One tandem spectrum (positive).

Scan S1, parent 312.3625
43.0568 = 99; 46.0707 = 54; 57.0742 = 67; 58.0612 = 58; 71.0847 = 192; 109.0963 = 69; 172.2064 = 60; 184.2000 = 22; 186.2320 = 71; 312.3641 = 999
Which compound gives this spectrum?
Ion formula probably C21H46N+. Eluted at 91 s.

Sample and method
Organism or sample type: Canis lupus familiaris
Method: LC-QTOF CSH column, positive mode, MS/MS
Material: colon contents (pooled)
Project: Metabolomics Workbench ST000328 - GNPS - Primary metabolites at different points along dog gastrointestinal tract (CSH chromatography)
